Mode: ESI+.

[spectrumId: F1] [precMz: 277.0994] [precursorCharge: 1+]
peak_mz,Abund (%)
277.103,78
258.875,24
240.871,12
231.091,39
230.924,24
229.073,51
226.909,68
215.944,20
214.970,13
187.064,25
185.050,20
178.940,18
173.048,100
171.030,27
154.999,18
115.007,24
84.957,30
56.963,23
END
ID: Reads as calcium adduct ion (CaC10H21O6+). A better scan would help confirm this. (p = 0.63). Retention time: 7.6 min.

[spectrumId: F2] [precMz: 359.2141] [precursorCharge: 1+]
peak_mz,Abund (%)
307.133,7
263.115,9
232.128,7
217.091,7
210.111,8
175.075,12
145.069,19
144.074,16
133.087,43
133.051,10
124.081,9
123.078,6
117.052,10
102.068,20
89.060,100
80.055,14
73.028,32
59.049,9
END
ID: Formula: undetermined. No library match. Retention time: 11.3 min.

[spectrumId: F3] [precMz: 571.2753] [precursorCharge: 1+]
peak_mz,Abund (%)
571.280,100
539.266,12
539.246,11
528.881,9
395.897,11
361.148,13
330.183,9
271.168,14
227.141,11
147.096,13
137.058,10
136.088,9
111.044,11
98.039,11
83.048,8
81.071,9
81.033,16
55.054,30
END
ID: Precursor loses CH4O to 539.246. Formula: undetermined. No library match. Retention time: 9.0 min.

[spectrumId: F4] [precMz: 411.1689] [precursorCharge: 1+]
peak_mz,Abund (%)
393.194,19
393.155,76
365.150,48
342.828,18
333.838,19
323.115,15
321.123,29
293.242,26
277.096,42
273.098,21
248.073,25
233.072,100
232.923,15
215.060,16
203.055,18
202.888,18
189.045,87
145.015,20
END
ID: Precursor loses H2O to 393.155. Formula candidates: C21H28KN2O4+ (76% of fragment height); C21H23N4O5+ (76% of fragment height). If right, neutral C21H28N2O4, [M+K]+. If C21H28KN2O4+: main product ions: 393.155 C21H26KN2O3+, 323.115 C17H20KN2O2+, 273.098 C13H18KN2O2+, 233.072 C15H14K+, 145.015 C6H6KN2+. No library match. Retention time: 7.6 min.

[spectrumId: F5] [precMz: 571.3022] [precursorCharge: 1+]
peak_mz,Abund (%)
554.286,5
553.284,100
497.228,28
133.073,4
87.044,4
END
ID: Formula candidates: C29H44N2NaO8+ (89% of fragment height). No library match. Retention time: 9.1 min.

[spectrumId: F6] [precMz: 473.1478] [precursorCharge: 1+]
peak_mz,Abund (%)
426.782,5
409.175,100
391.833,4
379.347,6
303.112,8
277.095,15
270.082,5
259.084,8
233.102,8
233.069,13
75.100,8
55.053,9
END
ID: Formula candidates: C21H31O8P2+ (61% of fragment height). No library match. Retention time: 8.3 min.

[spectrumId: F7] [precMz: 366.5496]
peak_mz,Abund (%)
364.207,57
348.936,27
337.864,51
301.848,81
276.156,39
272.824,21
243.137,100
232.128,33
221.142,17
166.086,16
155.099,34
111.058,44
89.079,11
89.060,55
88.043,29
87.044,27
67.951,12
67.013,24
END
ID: Formula: undetermined. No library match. Retention time: 11.4 min.

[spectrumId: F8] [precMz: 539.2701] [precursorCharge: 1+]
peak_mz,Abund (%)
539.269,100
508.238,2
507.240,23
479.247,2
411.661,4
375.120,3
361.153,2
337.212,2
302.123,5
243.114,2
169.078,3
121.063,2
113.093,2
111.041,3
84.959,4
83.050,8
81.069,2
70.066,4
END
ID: Precursor loses CH4O to 507.240. Formula: undetermined. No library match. Retention time: 9.2 min.

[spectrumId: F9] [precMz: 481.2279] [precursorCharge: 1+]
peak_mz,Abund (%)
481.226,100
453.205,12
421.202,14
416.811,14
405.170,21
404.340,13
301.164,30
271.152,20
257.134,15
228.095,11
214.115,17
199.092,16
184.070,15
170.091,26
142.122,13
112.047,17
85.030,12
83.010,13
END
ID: Precursor loses C2H4O2 to 421.202, C6H12O6 to 301.164. Formula: undetermined. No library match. Retention time: 9.0 min.

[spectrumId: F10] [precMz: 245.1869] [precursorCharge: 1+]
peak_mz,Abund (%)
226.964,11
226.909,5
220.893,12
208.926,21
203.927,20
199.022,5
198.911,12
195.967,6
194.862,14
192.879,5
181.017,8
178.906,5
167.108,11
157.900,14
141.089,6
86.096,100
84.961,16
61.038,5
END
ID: Formula candidates: C12H25N2O3+ (26% of fragment height). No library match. Retention time: 7.4 min.

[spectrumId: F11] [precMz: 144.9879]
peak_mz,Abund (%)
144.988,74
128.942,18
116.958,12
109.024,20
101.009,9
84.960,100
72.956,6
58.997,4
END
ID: Likely inorganic or metal-containing ion. (p = 0.80). Retention time: 10.8 min.

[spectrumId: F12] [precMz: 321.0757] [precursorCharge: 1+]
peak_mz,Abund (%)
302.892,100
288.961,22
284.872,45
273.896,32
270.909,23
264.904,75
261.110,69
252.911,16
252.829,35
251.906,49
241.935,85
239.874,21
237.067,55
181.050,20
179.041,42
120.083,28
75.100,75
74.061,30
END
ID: Formula: undetermined. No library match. Retention time: 9.1 min.

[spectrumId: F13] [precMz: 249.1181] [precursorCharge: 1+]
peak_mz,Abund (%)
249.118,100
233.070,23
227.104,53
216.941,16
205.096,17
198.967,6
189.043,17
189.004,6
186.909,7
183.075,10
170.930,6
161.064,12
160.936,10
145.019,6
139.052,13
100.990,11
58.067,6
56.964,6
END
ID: Formula: undetermined. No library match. Retention time: 8.4 min.

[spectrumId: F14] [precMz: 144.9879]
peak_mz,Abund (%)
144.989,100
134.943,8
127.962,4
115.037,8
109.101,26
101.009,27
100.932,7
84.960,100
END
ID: Likely inorganic or metal-containing ion. (p = 0.80). Retention time: 9.2 min.

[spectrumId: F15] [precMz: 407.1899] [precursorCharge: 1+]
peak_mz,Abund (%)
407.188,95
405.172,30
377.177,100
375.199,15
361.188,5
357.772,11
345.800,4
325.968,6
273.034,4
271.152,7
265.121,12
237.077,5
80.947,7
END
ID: Precursor loses CH2O to 377.177. Formula: undetermined. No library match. Retention time: 9.2 min.

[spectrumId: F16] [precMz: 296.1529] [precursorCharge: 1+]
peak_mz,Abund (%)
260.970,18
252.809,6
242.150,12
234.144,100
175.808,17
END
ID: Formula candidates: C15H22NO5+ (56% of fragment height). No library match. Retention time: 9.1 min.

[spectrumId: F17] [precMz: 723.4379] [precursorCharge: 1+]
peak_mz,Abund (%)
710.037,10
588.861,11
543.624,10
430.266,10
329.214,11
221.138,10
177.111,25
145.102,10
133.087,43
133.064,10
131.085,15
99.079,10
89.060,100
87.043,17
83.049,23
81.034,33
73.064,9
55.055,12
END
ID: Likely HO-PEG16-OH, OCCOCCOCCOCCOCCOCCOCCOCCOCCOCCOCCOCCOCCOCCOCCOCCO (C32H66O17, [M+H]+). (p = 0.83). Retention time: 10.1 min.
Assigned peaks: 329.214 C21H29O3+; 221.138 C10H21O5+ (*CCOCCOCCOCCOCCO); 177.111 C8H17O4+ (*CCOCCOCCOCCO); 145.102 C11H13+; 133.087 C6H13O3+ (*CCOCCOCCO); 133.064 C9H9O+; 131.085 C10H11+; 99.079 C6H11O+; 89.060 C4H9O2+ (*CCOCCO); 87.043 C4H7O2+; 83.049 C5H7O+; 81.034 C5H5O+; 73.064 C4H9O+; 55.055 C4H7+
Ranked candidates for C32H66O17 [M+H]+: HO-PEG16-OH, OCCOCCOCCOCCOCCOCCOCCOCCOCCOCCOCCOCCOCCOCCOCCOCCO: 83%; none of these: 17%

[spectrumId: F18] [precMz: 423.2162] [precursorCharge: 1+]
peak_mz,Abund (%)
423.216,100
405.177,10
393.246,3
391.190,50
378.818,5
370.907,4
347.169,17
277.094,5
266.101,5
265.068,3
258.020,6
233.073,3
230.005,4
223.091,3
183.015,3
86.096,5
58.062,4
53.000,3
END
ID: Precursor loses CH4O to 391.190. Formula: undetermined. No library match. Retention time: 7.2 min.

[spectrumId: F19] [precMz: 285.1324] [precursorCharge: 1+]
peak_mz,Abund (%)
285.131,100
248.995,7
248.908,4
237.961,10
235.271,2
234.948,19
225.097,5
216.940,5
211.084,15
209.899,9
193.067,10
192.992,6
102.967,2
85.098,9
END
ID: Ion formula C12H22NaO6+; adduct and structure open. Another ion of the same compound would help confirm this. Retention time: 10.0 min.

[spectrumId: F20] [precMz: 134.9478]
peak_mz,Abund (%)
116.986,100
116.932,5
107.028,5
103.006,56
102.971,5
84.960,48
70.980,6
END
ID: Likely inorganic or metal-containing ion. (p = 0.80). Retention time: 7.4 min.

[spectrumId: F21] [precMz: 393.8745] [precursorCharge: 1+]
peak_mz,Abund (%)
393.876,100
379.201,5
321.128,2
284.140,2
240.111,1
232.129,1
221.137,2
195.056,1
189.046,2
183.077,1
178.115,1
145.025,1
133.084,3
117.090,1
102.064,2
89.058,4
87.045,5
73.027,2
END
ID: Formula: undetermined. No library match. Retention time: 11.4 min.

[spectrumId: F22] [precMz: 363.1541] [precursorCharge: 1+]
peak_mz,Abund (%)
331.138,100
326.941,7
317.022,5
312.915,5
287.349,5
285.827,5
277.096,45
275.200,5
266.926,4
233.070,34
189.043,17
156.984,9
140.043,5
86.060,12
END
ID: Formula candidates: C18H23N2O6+ (61% of fragment height). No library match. Retention time: 7.2 min.

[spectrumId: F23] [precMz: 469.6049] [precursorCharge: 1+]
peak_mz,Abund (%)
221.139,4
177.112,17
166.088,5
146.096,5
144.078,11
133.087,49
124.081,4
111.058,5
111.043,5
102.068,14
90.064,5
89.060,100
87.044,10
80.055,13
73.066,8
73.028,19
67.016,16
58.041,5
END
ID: Formula: undetermined. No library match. Retention time: 12.0 min.

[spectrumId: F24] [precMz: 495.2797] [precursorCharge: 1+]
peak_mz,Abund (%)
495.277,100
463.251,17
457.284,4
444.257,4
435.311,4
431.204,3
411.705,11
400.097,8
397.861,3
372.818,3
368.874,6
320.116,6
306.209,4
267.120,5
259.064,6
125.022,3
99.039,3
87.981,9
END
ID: Precursor loses CH4O to 463.251. Formula: undetermined. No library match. Retention time: 10.1 min.

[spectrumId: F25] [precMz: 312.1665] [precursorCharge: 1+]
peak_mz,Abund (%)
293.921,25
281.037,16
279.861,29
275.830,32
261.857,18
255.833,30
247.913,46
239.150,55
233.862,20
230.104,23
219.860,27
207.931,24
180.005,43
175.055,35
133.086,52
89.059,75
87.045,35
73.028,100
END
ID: Ion formula C12H26NO8+; adduct and structure open. A better scan would help confirm this. Some main peaks are unassigned, so the spectrum may be mixed. Retention time: 7.6 min.

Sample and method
Sample origin: Mus musculus
Mass spectrometer: 6545 Q-TOF LC/MS
Study design: Bronchoalveolar lavage fluid from mice with or without induced acute respiratory distress syndrome (ARDS) was profiled by untargeted metabolomics. ARDS mice were treated with engineered extracellular vesicles carrying IL10 or IL4, compared with LPS-only and sham groups and healthy controls.
Material: bronchoalveolar lavage fluid
Health: ARDS model
Treatment: LPS ARDS plus IL4 engineered EVs
Extract: chloroform-methanol-water (1:3:1)
Latitude and longitude as deposited: 40.00 N, 83.02 W
Dataset: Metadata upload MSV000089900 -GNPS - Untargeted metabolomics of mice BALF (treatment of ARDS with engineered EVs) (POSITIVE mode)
Keywords: BALF, Mouse, ARDS, Extracellular vesicles
